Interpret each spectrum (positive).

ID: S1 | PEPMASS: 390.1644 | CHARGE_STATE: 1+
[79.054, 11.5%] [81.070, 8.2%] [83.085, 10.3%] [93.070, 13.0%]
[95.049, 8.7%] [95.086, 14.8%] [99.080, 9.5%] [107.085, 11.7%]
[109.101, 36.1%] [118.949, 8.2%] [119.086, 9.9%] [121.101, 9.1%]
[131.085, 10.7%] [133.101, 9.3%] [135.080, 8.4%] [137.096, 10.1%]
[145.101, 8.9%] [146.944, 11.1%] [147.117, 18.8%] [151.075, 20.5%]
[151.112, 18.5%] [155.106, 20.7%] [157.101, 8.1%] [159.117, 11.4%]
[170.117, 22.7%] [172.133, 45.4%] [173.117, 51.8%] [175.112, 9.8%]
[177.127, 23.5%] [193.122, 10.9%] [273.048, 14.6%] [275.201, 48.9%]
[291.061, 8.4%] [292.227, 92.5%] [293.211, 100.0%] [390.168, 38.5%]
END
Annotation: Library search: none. Formula: undetermined. Fragments with one fitting formula: 173.117 C9H17O3+, 172.133 C9H18NO2+, 159.117 C12H15+, 157.101 C12H13+, 155.106 C9H15O2+, 151.112 C10H15O+, 147.117 C11H15+, 145.101 C11H13+, 137.096 C9H13O+, 135.080 C9H11O+, 133.101 C10H13+, 131.085 C10H11+, 121.101 C9H13+, 119.086 C9H11+, 109.101 C8H13+, 107.085 C8H11+, 99.080 C6H11O+, 95.086 C7H11+, 95.049 C6H7O+, 93.070 C7H9+, 83.085 C6H11+, 81.070 C6H9+, 79.054 C6H7+. Retention time: 566 s.

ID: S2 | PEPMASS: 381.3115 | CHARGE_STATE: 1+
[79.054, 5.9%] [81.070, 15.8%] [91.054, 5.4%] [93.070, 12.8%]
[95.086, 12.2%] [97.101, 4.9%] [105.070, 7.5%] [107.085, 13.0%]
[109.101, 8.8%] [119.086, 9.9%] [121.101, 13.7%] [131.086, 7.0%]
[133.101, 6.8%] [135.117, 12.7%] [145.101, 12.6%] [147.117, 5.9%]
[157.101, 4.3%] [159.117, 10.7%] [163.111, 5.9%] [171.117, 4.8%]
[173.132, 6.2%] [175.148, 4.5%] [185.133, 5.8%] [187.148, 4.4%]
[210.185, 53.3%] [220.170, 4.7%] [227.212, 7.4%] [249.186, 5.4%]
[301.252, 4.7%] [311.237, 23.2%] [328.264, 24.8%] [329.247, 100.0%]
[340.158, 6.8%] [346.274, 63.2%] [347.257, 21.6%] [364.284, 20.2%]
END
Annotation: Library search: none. Candidate ion formulas, none certain: C22H41N2O3+ (78% of fragment height). If right, neutral C22H40N2O3, [M+H]+. Under C22H41N2O3+: fragment formulas: 364.284 C22H38NO3+, 346.274 C22H36NO2+, 328.264 C22H34NO+, 301.252 C21H33O+, 249.186 C16H25O2+, 227.212 C13H27N2O+, 220.170 C14H22NO+, 210.185 C13H24NO+, 187.148 C14H19+, 185.133 C14H17+, 175.148 C13H19+, 173.132 C13H17+, 171.117 C13H15+, 163.111 C11H15O+, 159.117 C12H15+, 157.101 C12H13+, 147.117 C11H15+, 145.101 C11H13+, 135.117 C10H15+, 133.101 C10H13+, 131.086 C10H11+, 121.101 C9H13+, 119.086 C9H11+, 109.101 C8H13+, 107.085 C8H11+, 105.070 C8H9+, 97.101 C7H13+, 95.086 C7H11+, 93.070 C7H9+, 91.054 C7H7+, 81.070 C6H9+, 79.054 C6H7+. Precursor loses NH3 to 364.284, H2O + NH3 to 346.274. Retention time: 552 s.

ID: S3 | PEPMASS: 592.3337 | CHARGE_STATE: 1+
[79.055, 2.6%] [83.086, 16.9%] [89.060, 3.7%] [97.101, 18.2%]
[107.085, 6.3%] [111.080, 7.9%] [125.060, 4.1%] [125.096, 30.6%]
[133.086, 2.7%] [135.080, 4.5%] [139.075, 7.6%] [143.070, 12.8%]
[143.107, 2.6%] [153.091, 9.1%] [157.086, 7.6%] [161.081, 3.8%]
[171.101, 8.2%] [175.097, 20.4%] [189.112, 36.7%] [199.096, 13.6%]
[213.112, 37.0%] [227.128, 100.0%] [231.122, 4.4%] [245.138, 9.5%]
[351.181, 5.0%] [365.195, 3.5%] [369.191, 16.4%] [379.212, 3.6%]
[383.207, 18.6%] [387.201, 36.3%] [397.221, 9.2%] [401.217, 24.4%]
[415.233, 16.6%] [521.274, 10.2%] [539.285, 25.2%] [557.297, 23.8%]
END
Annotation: Tentative composition C28H50NO12+. Retention time: 550 s.
Assigned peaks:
83.086 C6H11+
97.101 C7H13+
107.085 C8H11+
111.080 C7H11O+
125.060 C7H9O2+
125.096 C8H13O+
135.080 C9H11O+
139.075 C8H11O2+
143.070 C7H11O3+
153.091 C9H13O2+
157.086 C8H13O3+
171.101 C9H15O3+
175.097 C8H15O4+
189.112 C9H17O4+
199.096 C10H15O4+
213.112 C11H17O4+
227.128 C12H19O4+
231.122 C11H19O5+
245.138 C12H21O5+
369.191 C19H29O7+
383.207 C20H31O7+
387.201 C19H31O8+
397.221 C21H33O7+
401.217 C20H33O8+
415.233 C21H35O8+
521.274 C28H41O9+ (loss of H9NO3)
539.285 C28H43O10+ (loss of 2 H2O + NH3)
557.297 C28H45O11+ (loss of H2O + NH3)

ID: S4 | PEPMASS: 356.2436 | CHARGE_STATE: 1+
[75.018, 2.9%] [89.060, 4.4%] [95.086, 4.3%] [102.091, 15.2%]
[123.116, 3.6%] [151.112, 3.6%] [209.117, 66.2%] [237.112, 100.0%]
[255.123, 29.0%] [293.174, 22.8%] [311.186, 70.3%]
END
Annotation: Ion C19H34NO5+, likely [M+NH4]+ of C19H30O5; structure open. (p = 0.87). Retention time: 557 s.
Assigned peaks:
95.086 C7H11+
209.117 C12H17O3+
255.123 C13H19O5+
293.174 C17H25O4+ (loss of C2H9NO)
311.186 C17H27O5+ (loss of C2H7N)

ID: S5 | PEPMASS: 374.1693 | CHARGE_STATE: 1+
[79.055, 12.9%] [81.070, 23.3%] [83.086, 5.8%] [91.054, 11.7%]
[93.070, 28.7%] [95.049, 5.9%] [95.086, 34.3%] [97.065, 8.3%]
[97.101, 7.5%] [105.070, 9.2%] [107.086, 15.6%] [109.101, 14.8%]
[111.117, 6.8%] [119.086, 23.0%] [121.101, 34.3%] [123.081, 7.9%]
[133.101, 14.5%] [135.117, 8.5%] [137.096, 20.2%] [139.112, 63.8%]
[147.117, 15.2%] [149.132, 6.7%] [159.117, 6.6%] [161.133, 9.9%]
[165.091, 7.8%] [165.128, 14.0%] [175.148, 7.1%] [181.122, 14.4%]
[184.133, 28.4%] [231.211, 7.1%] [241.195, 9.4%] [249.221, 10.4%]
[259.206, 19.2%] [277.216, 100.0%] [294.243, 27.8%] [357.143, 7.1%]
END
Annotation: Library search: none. Formula: undetermined. Fragments with one fitting formula: 165.128 C11H17O+, 161.133 C12H17+, 159.117 C12H15+, 149.132 C11H17+, 147.117 C11H15+, 139.112 C9H15O+, 137.096 C9H13O+, 135.117 C10H15+, 133.101 C10H13+, 123.081 C8H11O+, 121.101 C9H13+, 119.086 C9H11+, 111.117 C8H15+, 109.101 C8H13+, 107.086 C8H11+, 105.070 C8H9+, 97.101 C7H13+, 97.065 C6H9O+, 95.086 C7H11+, 95.049 C6H7O+, 93.070 C7H9+, 91.054 C7H7+, 83.086 C6H11+, 81.070 C6H9+, 79.055 C6H7+. Retention time: 568 s.

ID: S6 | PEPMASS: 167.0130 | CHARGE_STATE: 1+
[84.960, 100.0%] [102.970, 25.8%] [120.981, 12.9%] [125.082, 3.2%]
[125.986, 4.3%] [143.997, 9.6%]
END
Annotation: Reads as inorganic or metal-containing ion. (p = 0.80). Retention time: 577 s.

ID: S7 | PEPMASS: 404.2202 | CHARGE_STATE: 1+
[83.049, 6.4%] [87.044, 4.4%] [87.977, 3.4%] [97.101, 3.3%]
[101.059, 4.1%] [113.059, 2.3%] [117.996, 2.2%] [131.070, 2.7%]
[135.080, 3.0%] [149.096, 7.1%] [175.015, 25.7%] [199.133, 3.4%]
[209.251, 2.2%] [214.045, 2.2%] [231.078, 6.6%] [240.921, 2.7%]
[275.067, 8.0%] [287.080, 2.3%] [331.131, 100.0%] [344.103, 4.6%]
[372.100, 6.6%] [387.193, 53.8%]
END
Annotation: Reads as metal adduct ion. (p = 0.57). Retention time: 576 s.

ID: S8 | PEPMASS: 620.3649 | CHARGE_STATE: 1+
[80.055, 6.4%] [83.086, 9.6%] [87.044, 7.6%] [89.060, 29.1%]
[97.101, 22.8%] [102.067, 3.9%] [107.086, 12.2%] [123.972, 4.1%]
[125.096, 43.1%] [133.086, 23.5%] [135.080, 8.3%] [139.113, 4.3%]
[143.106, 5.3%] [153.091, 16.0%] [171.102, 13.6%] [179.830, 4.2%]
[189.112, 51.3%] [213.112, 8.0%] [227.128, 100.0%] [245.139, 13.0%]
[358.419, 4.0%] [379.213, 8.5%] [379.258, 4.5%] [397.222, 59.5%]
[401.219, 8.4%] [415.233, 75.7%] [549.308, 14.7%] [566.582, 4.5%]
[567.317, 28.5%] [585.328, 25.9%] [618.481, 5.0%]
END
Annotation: Tentative composition C30H54NO12+. Retention time: 579 s.
Assigned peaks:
83.086 C6H11+
87.044 C4H7O2+
89.060 C4H9O2+
97.101 C7H13+
107.086 C8H11+
125.096 C8H13O+
133.086 C6H13O3+
135.080 C9H11O+
143.106 C8H15O2+
153.091 C9H13O2+
171.102 C9H15O3+
189.112 C9H17O4+
213.112 C11H17O4+
227.128 C12H19O4+
245.139 C12H21O5+
397.222 C21H33O7+
415.233 C21H35O8+
549.308 C30H45O9+ (loss of H9NO3)
567.317 C30H47O10+ (loss of 2 H2O + NH3)
585.328 C30H49O11+ (loss of H2O + NH3)

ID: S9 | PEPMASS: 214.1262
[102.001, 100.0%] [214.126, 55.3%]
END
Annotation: Likely Octhilinone, CCCCCCCCn1sccc1=O (C11H19NOS, [M+H]+). This scan alone may not settle the call. (p = 0.86). Retention time: 567 s.
Candidates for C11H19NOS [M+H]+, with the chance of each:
Octhilinone, CCCCCCCCn1sccc1=O, p=86%
not listed, p=14%
Assigned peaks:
102.001 C3H4NOS+
214.126 C11H20NOS+ (precursor)

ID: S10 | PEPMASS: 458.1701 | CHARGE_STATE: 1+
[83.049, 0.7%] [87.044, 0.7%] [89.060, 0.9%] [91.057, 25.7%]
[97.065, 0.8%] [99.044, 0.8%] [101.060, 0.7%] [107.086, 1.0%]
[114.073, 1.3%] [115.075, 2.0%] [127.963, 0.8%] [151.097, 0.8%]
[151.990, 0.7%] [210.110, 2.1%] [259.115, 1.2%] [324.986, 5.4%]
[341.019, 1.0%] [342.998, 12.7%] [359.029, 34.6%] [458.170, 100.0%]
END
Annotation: Reads as siloxane background ion. (p = 0.95). Retention time: 575 s.

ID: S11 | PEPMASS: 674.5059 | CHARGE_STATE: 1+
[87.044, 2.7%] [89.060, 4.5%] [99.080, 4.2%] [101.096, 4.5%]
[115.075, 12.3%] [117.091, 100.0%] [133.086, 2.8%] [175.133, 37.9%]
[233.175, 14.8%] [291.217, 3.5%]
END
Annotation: Likely PPG (11), CC(O)COC(C)COC(C)COC(C)COC(C)COC(C)COC(C)COC(C)COC(C)COC(C)COC(C)CO (C33H68O12, [M+NH4]+). Class: Organooxygen compounds. (p = 0.71). Retention time: 573 s.
Candidates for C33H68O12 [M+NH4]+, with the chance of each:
PPG (11), CC(O)COC(C)COC(C)COC(C)COC(C)COC(C)COC(C)COC(C)COC(C)COC(C)COC(C)CO, p=71%
not listed, p=29%
Assigned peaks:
89.060 C4H9O2+ (piece *COC(C)CO)
99.080 C6H11O+
101.096 C6H13O+
115.075 C6H11O2+
117.091 C6H13O2+
175.133 C9H19O3+
233.175 C12H25O4+

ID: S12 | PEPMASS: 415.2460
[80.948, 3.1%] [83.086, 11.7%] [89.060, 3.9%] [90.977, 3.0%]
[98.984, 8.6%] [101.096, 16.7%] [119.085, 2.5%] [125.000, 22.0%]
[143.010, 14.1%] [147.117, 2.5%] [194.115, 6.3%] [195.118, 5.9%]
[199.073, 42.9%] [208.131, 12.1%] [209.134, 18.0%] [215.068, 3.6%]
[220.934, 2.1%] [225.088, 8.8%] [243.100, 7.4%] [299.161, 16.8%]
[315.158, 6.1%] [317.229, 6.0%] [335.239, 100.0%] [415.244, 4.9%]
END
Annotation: Tentative composition C18H40O8P+. Class: Organic phosphoric acids and derivatives. (p = 0.87). Retention time: 569 s.
Assigned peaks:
83.086 C6H11+
98.984 H4O4P+
101.096 C6H13O+
125.000 C2H6O4P+
143.010 C2H8O5P+
199.073 C6H16O5P+
225.088 C8H18O5P+
243.100 C8H20O6P+
299.161 C12H28O6P+
315.158 C12H28O7P+
415.244 C18H40O8P+ (precursor)

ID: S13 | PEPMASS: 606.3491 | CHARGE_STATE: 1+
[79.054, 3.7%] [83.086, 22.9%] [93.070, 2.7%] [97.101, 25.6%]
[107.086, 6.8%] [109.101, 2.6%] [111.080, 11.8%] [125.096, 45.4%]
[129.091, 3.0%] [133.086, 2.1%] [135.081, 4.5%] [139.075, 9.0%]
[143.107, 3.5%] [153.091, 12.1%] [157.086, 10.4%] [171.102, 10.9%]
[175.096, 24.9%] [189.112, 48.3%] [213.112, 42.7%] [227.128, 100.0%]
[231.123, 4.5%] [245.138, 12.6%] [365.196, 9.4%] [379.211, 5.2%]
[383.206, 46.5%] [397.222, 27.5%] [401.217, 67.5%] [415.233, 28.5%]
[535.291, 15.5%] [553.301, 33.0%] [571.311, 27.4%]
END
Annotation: Tentative composition C29H52NO12+. Retention time: 566 s.
Assigned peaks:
83.086 C6H11+
97.101 C7H13+
107.086 C8H11+
111.080 C7H11O+
125.096 C8H13O+
135.081 C9H11O+
139.075 C8H11O2+
153.091 C9H13O2+
157.086 C8H13O3+
171.102 C9H15O3+
175.096 C8H15O4+
189.112 C9H17O4+
213.112 C11H17O4+
227.128 C12H19O4+
231.123 C11H19O5+
245.138 C12H21O5+
383.206 C20H31O7+
397.222 C21H33O7+
401.217 C20H33O8+
415.233 C21H35O8+
535.291 C29H43O9+ (loss of H9NO3)
553.301 C29H45O10+ (loss of 2 H2O + NH3)
571.311 C29H47O11+ (loss of H2O + NH3)

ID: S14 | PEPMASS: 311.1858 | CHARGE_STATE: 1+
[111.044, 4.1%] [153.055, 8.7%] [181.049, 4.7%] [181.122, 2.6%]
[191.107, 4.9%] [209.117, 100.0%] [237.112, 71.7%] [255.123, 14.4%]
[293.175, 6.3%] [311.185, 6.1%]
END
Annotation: Tentative composition C17H27O5+. (p = 0.83). Retention time: 555 s.
Assigned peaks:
111.044 C6H7O2+
153.055 C8H9O3+
181.049 C9H9O4+
191.107 C12H15O2+
209.117 C12H17O3+
237.112 C13H17O4+ (loss of C4H10O)
255.123 C13H19O5+ (loss of C4H8)
293.175 C17H25O4+ (loss of H2O)
311.185 C17H27O5+ (precursor)

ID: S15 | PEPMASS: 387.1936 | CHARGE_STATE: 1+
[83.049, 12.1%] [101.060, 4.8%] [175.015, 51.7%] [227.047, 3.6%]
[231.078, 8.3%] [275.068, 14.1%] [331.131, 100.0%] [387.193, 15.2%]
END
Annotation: Ion C21H32KO4+, likely [M+K]+ of C21H32O4; structure open. This scan alone may not settle the call. (p = 0.73). Retention time: 575 s.
Assigned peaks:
83.049 C5H7O+
101.060 C5H9O2+
175.015 C8H8KO2+
231.078 C12H16KO2+
275.068 C13H16KO4+
331.131 C17H24KO4+ (loss of C4H8)
387.193 C21H32KO4+ (precursor)

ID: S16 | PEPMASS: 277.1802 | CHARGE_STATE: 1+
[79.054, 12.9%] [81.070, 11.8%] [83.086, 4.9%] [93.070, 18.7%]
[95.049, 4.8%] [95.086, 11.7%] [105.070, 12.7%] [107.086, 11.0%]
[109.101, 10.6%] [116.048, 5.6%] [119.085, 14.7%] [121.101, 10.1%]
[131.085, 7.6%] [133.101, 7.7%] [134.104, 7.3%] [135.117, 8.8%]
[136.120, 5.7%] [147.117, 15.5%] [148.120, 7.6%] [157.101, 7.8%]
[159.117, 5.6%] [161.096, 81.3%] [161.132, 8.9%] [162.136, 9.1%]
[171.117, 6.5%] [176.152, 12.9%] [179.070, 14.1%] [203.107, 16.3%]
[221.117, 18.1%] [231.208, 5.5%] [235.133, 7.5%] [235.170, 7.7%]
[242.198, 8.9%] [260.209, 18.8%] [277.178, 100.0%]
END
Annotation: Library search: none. Candidate ion formulas, none certain: C17H25O3+ (82% of fragment height). Under C17H25O3+: main product ions: 235.133 C14H19O3+, 221.117 C13H17O3+, 203.107 C13H15O2+, 179.070 C10H11O3+, 171.117 C13H15+, 161.132 C12H17+, 161.096 C11H13O+, 159.117 C12H15+, 157.101 C12H13+, 147.117 C11H15+, 135.117 C10H15+, 133.101 C10H13+, 131.085 C10H11+, 121.101 C9H13+, 119.085 C9H11+, 109.101 C8H13+, 107.086 C8H11+, 105.070 C8H9+, 95.086 C7H11+, 95.049 C6H7O+, 93.070 C7H9+, 83.086 C6H11+, 81.070 C6H9+, 79.054 C6H7+. Precursor loses C4H8 to 221.117. Retention time: 561 s.

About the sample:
Instrument: Q Exactive
Run type: blank
Method: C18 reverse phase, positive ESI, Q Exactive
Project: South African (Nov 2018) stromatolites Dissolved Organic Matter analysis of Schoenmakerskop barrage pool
